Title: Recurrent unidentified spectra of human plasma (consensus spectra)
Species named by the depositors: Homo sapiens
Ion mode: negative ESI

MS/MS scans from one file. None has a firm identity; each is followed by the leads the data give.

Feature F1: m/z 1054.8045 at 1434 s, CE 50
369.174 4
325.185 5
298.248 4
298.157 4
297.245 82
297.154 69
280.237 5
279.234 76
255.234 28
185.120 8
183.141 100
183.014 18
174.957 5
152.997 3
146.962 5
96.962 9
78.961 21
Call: Tentative composition C60H113NO11P-.

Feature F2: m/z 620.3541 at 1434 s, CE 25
315.049 11
304.237 10
303.233 15 C20H31O2-
241.012 11
152.996 17
112.986 100 C2H2NaO4-
Call: Tentative composition C28H56NNaO10P-. This ion alone may not settle the call.

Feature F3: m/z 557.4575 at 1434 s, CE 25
557.457 100 C36H61O4- (precursor)
539.446 3 C36H59O3- (H2O lost)
507.328 1
506.325 1
495.456 1 C35H59O- (CH2O3 lost)
332.267 1
319.228 17 C20H31O3-
301.217 2 C20H29O2-
283.264 1 C18H35O2-
282.252 1
281.249 4 C18H33O2-
278.225 3 C18H30O2-•
257.227 1 C19H29-
256.059 1
237.126 2
219.139 1 C14H19O2-
197.895 1
196.895 16
178.884 2
167.107 2 C10H15O2-
152.995 2
78.959 1
Call: Tentative composition C36H61O4-.

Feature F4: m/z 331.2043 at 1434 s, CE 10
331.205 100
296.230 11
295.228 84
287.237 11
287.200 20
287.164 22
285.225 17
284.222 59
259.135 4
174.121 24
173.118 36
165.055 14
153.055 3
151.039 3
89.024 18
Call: Tentative composition C18H32ClO3-.

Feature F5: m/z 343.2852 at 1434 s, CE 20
343.285 100 C20H39O4- (precursor)
315.253 1 C18H35O4- (C2H4 lost)
271.228 2 C16H31O3- (C4H8O lost)
89.024 1 C3H5O3-
Call: C20H39O4-; most likely C20H40O4 as [M-H]-. No structure assigned. Likely class: Fatty Acyls.

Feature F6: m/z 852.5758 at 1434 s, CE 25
494.324 9 C24H49NO7P-
409.235 12 C19H38O7P-
369.174 5
345.243 27 C22H33O3-
344.230 20
343.227 100 C22H31O3-
327.232 9 C22H31O2-
325.217 10 C22H29O2-
319.228 6 C20H31O3-
304.235 5
303.233 52 C20H31O2-
299.237 6 C21H31O-
283.242 6 C21H31-
282.230 7
281.248 18 C18H33O2-
281.227 42 C21H29-
269.248 12 C17H33O2-
255.233 10 C16H31O2-
201.164 6 C15H21-
152.995 25 C3H6O5P-
133.102 8 C10H13-
101.024 50 C4H5O3-
Call: C47H83NO10P-; most likely C46H82NO8P as [M+HCOO]-. No structure assigned. Likely class: Glycerophospholipids.

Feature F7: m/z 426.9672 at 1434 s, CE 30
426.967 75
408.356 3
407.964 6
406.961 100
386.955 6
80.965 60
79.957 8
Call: Reads as inorganic or metal-containing ion.

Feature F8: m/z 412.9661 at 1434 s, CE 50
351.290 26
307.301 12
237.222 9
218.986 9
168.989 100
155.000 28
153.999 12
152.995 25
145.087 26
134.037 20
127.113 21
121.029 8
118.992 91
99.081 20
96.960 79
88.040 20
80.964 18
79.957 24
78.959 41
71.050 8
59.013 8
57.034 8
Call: By mass alone: 145.087 C7H13O3-, 127.113 C8H15O-, 99.081 C6H11O-, 88.040 C3H6NO2-, 71.050 C4H7O-, 59.013 C2H3O2-, 57.034 C3H5O-. No confident formula. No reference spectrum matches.

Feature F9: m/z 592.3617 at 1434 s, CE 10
592.361 100 C29H55NO9P- (precursor)
533.343 18
532.340 94 C27H51NO7P- (C2H4O2 lost)
Call: Tentative composition C29H55NO9P-.

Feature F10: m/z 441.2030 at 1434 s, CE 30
441.203 100 C24H29N2O6- (precursor)
384.132 2 C20H20N2O6-•
379.321 1
311.222 1
294.150 1 C19H20NO2-
254.155 1 C17H20NO-
129.092 1 C7H13O2-
101.060 1 C5H9O2-
87.008 1 C3H3O3-
85.029 1 C4H5O2-
Call: Tentative composition C24H29N2O6-.
Possible structures for C24H30N2O6 [M-H]- (probability): CCCCOc1ccc(C(=O)NNC(=O)c2cccc(OCC3CCCO3)c2)cc1OC, p=16%; none of these, p=84%

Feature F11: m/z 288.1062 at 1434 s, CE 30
288.106 100 C16H18NO2S- (precursor)
273.083 1 C15H15NO2S-•
260.111 1 C15H18NOS- (CO lost)
258.059 1 C14H12NO2S- (C2H6 lost)
96.960 1
Call: C16H18NO2S-; most likely C16H19NO2S as [M-H]-. No structure assigned.

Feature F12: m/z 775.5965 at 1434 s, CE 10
775.596 100 C42H84N2O8P- (precursor)
716.578 10
715.575 43 C40H80N2O6P- (C2H4O2 lost)
Call: Probably SM 36:1;O2, C41H83N2O6P, as [M+HCOO]-.

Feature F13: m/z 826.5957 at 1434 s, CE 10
826.595 27 C46H85NO9P- (precursor)
492.345 17 C25H51NO6P-
320.231 12
319.227 100 C20H31O3-
301.217 7 C20H29O2-
Call: Probably PC O-36:4, C44H82NO7P, as [M+CH3COO]-.

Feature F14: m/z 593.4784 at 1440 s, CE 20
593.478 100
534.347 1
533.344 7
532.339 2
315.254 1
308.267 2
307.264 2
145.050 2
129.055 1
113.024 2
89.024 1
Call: By mass alone: 129.055 C6H9O3-, 113.024 C5H5O3-, 89.024 C3H5O3-. Possible markers: 113.024 (hexuronic acid or hexose fragment). No confident formula. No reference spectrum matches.

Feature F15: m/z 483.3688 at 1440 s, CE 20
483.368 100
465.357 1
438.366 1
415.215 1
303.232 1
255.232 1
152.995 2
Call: Tentative composition C28H51O6-. A better scan would help confirm this.
